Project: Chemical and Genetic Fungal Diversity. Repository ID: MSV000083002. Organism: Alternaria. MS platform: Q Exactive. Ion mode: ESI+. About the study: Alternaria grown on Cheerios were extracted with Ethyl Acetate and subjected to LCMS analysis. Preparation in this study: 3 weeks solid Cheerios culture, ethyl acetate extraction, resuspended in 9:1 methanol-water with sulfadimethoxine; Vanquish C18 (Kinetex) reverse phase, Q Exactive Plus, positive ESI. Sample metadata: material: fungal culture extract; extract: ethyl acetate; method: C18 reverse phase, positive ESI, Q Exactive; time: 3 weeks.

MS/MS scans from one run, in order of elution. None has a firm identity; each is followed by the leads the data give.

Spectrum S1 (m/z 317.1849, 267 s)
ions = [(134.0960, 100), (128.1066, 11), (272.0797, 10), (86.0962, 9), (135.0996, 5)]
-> Tentative composition C18H25N2O3+. Likely class: Carboxylic acids and derivatives.
Annotated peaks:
134.0960 C9H12N+
128.1066 C7H14NO+
86.0962 C5H12N+
Candidates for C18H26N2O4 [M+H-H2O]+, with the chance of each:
Simplicilliumtide H, CCC(C)C(NC(C)=O)C(=O)N(C)C(Cc1ccccc1)C(=O)O 34%
CC(=O)NC(CC(C)C)C(=O)N(C)C(Cc1ccccc1)C(=O)O (in silico) 6%
none of these 60%

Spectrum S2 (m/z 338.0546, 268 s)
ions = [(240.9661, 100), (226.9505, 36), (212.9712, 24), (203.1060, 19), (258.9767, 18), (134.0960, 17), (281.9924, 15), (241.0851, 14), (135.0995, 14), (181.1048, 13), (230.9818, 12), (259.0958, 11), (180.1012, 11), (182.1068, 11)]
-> Reads as inorganic or metal-containing ion. This scan alone may not settle the call.

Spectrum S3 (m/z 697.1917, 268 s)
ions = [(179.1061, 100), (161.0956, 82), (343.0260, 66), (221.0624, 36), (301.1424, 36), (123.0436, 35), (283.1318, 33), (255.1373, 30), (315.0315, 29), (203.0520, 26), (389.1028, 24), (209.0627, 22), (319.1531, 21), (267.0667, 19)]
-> Low-mass fragments fit 123.0436 C7H7O2+. No formula scored well. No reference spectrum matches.

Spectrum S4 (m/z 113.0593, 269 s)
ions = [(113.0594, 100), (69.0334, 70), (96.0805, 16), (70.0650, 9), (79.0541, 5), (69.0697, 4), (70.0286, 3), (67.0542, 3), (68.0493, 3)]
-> Low-mass fragments fit 79.0541 C6H7+, 69.0697 C5H9+, 69.0334 C4H5O+. No formula scored well. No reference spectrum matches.

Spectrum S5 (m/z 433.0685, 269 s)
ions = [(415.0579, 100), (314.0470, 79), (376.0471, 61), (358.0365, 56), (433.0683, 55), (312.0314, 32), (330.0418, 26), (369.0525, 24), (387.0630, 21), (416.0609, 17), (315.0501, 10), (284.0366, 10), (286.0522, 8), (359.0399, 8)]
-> Probably not a sample metabolite as such: iron adduct ion, FeC18H21N2O7+.

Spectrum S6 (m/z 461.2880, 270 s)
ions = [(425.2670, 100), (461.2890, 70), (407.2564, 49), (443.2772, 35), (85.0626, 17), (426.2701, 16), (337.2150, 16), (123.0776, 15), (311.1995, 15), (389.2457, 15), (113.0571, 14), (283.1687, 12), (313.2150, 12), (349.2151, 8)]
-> Ion C27H41O6+, likely [M+H]+ of C27H40O6; structure open.
Annotated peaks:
461.2890 C27H41O6+ precursor
443.2772 C27H39O5+
425.2670 C27H37O4+
407.2564 C27H35O3+
389.2457 C27H33O2+
349.2151 C24H29O2+
313.2150 C21H29O2+
311.1995 C21H27O2+
283.1687 C19H23O2+

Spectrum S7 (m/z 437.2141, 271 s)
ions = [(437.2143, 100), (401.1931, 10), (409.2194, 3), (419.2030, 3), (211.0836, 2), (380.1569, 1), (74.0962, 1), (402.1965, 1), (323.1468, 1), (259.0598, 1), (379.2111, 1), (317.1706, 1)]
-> Likely Tentoxin, CC(C)CC1NC(=O)C(C)N(C)C(=O)CNC(=O)C(=Cc2ccccc2)N(C)C1=O or a close isomer (C22H30N4O4, [M+Na]+). This scan alone may not settle the call.
Annotated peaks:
437.2143 C22H30N4NaO4+ precursor
419.2030 C22H28N4NaO3+
409.2194 C21H30N4NaO3+
380.1569 C19H23N3NaO4+
379.2111 C22H27N4O2+
323.1468 C16H20N4NaO2+
317.1706 C17H26NaO4+
211.0836 C11H12N2NaO+
74.0962 C4H12N+
Candidates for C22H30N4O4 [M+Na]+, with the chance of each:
Tentoxin, CC(C)CC1NC(=O)C(C)N(C)C(=O)CNC(=O)C(=Cc2ccccc2)N(C)C1=O 74%
none of these 26%

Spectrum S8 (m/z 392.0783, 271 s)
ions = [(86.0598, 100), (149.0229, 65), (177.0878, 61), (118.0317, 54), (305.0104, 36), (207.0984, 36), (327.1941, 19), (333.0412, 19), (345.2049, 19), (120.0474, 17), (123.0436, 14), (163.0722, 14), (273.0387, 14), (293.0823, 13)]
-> Ion C18H18NO7S+, likely [M+H]+ of C18H17NO7S; structure open.
Annotated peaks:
333.0412 C16H13O6S+
305.0104 C14H9O6S+
273.0387 C14H9O6+
149.0229 C8H5O3+
123.0436 C7H7O2+
120.0474 C4H10NOS+
118.0317 C4H8NOS+
86.0598 C4H8NO+

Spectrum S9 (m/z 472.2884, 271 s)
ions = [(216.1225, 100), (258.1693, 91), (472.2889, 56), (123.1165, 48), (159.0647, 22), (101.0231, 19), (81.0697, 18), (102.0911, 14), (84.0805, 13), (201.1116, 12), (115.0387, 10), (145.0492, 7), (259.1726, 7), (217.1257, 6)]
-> Tentative composition C24H42NO8+. This scan alone may not settle the call.
Annotated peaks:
472.2889 C24H42NO8+ precursor
258.1693 C13H24NO4+
216.1225 C10H18NO4+
201.1116 C10H17O4+
159.0647 C7H11O4+
145.0492 C6H9O4+
123.1165 C9H15+
115.0387 C5H7O3+
102.0911 C5H12NO+
101.0231 C4H5O3+
84.0805 C5H10N+
81.0697 C6H9+

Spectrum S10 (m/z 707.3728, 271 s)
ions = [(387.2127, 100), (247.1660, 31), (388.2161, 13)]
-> Ranked ion formulas (unconfirmed): C39H56NaO10+ (94% of fragment height). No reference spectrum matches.

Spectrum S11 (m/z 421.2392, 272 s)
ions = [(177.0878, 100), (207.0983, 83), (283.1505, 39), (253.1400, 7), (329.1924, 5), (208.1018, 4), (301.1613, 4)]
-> Likely COCOCN(COC)c1nc(N(COC)COC)nc(N(COC)COC)n1 (C16H32N6O7, [M+H]+).
Annotated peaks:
329.1924 C13H25N6O4+
301.1613 C11H21N6O4+
207.0983 C8H11N6O+
177.0878 C7H9N6+
Candidates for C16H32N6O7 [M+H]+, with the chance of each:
COCOCN(COC)c1nc(N(COC)COC)nc(N(COC)COC)n1 76%
none of these 24%

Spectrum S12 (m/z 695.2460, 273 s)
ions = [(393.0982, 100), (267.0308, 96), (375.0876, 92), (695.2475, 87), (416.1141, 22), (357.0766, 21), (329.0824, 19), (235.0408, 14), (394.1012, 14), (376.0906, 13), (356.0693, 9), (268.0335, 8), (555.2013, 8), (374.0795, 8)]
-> Ranked ion formulas (unconfirmed): C39H36N4NaO7+ (100% of fragment height). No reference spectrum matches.

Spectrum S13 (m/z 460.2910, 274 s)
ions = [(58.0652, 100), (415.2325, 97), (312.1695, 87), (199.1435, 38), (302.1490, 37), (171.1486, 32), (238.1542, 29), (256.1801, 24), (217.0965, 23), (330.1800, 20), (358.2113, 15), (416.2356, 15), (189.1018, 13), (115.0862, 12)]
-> Mass differences fit C2H7N to 415.2325. Low-mass fragments fit 171.1486 C9H19N2O+, 115.0862 C5H11N2O+, 58.0652 C3H8N+. Ranked ion formulas (unconfirmed): C24H38N5O4+ (94% of fragment height). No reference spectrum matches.

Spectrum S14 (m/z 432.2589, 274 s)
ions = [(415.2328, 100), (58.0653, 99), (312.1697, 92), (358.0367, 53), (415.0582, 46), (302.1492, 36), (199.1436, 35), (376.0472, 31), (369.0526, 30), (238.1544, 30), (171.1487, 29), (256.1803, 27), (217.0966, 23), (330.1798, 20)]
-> Tentatively Tentoxin, CC(C)CC1NC(=O)C(C)N(C)C(=O)CNC(=O)C(=Cc2ccccc2)N(C)C1=O or a related isomer (C22H30N4O4, [M+NH4]+). Likely class: Carboxylic acids and derivatives.
Annotated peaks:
415.2328 C22H31N4O4+
330.1798 C18H24N3O3+
312.1697 C18H22N3O2+
302.1492 C16H20N3O3+
256.1803 C16H22N3+
238.1544 C12H20N3O2+
217.0966 C12H13N2O2+
199.1436 C10H19N2O2+
171.1487 C9H19N2O+
58.0653 C3H8N+
Candidates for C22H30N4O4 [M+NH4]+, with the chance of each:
Tentoxin, CC(C)CC1NC(=O)C(C)N(C)C(=O)CNC(=O)C(=Cc2ccccc2)N(C)C1=O 66%
none of these 34%

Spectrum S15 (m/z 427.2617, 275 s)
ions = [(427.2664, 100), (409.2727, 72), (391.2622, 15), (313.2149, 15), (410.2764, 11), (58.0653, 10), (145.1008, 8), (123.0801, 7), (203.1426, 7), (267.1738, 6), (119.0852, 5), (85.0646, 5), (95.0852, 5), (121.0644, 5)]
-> Low-mass fragments fit 145.1008 C11H13+, 123.0801 C8H11O+, 121.0644 C8H9O+, 119.0852 C9H11+, 95.0852 C7H11+, 85.0646 C5H9O+, 58.0653 C3H8N+. No formula scored well. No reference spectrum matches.

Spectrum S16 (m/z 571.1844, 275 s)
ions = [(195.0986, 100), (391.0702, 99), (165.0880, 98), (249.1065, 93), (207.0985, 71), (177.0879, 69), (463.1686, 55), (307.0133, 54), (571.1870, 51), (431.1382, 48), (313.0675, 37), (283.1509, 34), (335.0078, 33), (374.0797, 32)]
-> No formula scored well. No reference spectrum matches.

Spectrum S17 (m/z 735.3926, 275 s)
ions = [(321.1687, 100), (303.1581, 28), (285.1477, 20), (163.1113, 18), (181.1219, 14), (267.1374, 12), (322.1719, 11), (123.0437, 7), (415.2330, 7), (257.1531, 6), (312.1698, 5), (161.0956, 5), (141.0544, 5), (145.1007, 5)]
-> Low-mass fragments fit 163.1113 C11H15O+, 123.0437 C7H7O2+. No formula scored well. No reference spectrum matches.

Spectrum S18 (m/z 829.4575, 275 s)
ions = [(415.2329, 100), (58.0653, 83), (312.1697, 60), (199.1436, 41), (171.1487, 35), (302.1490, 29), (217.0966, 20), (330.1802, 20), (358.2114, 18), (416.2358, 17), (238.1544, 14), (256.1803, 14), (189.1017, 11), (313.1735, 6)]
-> Tentative composition C44H61N8O8+.
Annotated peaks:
358.2114 C20H28N3O3+
330.1802 C18H24N3O3+
312.1697 C18H22N3O2+
302.1490 C16H20N3O3+
256.1803 C16H22N3+
238.1544 C12H20N3O2+
217.0966 C12H13N2O2+
199.1436 C10H19N2O2+
189.1017 C11H13N2O+
171.1487 C9H19N2O+
58.0653 C3H8N+

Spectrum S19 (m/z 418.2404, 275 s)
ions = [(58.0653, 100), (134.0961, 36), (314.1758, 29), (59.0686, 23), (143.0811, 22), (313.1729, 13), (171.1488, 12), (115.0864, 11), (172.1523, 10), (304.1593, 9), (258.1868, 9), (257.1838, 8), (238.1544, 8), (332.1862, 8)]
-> Low-mass fragments fit 171.1488 C9H19N2O+, 143.0811 C6H11N2O2+, 134.0961 C9H12N+, 115.0864 C5H11N2O+, 58.0653 C3H8N+. No formula scored well. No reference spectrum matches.

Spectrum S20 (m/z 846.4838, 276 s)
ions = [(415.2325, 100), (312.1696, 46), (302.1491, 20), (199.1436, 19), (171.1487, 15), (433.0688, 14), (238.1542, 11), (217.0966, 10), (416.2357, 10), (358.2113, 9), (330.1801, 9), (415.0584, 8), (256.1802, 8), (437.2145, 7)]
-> Likely Tentoxin, CC(C)CC1NC(=O)C(C)N(C)C(=O)CNC(=O)C(=Cc2ccccc2)N(C)C1=O or a close isomer (C22H30N4O4, [2M+NH4]+). This ion alone may not settle the call.
Annotated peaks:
358.2113 C20H28N3O3+
330.1801 C18H24N3O3+
312.1696 C18H22N3O2+
302.1491 C16H20N3O3+
256.1802 C16H22N3+
238.1542 C12H20N3O2+
217.0966 C12H13N2O2+
199.1436 C10H19N2O2+
171.1487 C9H19N2O+

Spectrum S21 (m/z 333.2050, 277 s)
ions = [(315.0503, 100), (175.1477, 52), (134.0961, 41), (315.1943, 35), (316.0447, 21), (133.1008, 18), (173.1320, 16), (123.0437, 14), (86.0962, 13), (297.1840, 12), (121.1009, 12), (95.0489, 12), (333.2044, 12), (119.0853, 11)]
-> Mass differences fit H2O to 315.1943, 2 H2O to 297.1840. Low-mass fragments fit 173.1320 C13H17+, 134.0961 C9H12N+, 133.1008 C10H13+, 123.0437 C7H7O2+, 121.1009 C9H13+, 119.0853 C9H11+, 95.0489 C6H7O+, 86.0962 C5H12N+. No formula scored well. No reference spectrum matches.

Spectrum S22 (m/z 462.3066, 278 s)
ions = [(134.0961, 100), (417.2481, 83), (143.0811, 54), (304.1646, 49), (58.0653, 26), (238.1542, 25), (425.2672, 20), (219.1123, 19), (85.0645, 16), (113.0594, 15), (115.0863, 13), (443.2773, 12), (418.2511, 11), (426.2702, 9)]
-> Mass differences fit C2H7N to 417.2481. Low-mass fragments fit 143.0811 C6H11N2O2+, 134.0961 C9H12N+, 115.0863 C5H11N2O+, 113.0594 C6H9O2+, 85.0645 C5H9O+, 58.0653 C3H8N+. No formula scored well. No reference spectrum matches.

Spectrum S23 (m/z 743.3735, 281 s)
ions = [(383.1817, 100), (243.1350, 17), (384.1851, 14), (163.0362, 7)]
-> Tentative composition C42H56NaO10+. Likely class: Naphthopyrans.
Annotated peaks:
383.1817 C21H28NaO5+
243.1350 C14H20NaO2+
163.0362 C7H8NaO3+

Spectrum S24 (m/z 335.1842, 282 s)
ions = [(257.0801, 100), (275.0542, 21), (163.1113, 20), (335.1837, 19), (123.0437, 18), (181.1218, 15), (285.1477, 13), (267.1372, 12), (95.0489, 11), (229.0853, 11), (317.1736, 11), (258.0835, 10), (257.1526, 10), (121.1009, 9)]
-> Ion C19H27O5+, likely [M+H]+ of C19H26O5; structure open. Much of the strong signal is not assigned to this ion.

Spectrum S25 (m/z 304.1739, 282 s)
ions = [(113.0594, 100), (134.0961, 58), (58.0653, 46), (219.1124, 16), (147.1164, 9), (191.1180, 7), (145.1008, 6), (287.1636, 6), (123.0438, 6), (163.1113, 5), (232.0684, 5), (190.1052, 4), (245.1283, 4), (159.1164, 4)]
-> Tentative composition C14H26NO6+.
Annotated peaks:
163.1113 C11H15O+
159.1164 C12H15+
147.1164 C11H15+
145.1008 C11H13+
123.0438 C7H7O2+
113.0594 C6H9O2+

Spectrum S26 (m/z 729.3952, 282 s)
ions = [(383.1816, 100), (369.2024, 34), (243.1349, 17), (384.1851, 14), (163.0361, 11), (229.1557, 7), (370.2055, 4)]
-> Tentative composition C42H58NaO9+. This ion alone may not settle the call.
Annotated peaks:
383.1816 C21H28NaO5+
369.2024 C21H30NaO4+
243.1349 C14H20NaO2+
229.1557 C14H22NaO+
163.0361 C7H8NaO3+

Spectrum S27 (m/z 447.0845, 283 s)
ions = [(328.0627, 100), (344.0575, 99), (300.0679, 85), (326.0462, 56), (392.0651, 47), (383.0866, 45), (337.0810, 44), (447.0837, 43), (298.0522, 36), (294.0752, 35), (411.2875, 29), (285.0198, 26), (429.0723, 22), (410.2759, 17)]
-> Ion C20H19N2O8S+, likely [M+H]+ of C20H18N2O8S; structure open.
Annotated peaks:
447.0837 C20H19N2O8S+ precursor
392.0651 C17H16N2O7S+•
383.0866 C19H15N2O7+
344.0575 C17H14NO5S+
337.0810 C18H13N2O5+
328.0627 C17H14NO4S+
326.0462 C17H12NO4S+
300.0679 C16H14NO3S+
298.0522 C16H12NO3S+
294.0752 C17H12NO4+

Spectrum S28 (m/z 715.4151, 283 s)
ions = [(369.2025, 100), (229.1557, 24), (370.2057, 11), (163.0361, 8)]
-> Tentative composition C42H60NaO8+.
Annotated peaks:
369.2025 C21H30NaO4+
229.1557 C14H22NaO+
163.0361 C7H8NaO3+

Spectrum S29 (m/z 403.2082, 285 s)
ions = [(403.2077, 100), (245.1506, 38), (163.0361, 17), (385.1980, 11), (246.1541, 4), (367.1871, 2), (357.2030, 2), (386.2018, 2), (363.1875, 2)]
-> Ion C21H32NaO6+, likely [M+Na]+ of C21H32O6; structure open.
Annotated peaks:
403.2077 C21H32NaO6+ precursor
385.1980 C21H30NaO5+
357.2030 C20H30NaO4+
245.1506 C14H22NaO2+
163.0361 C7H8NaO3+
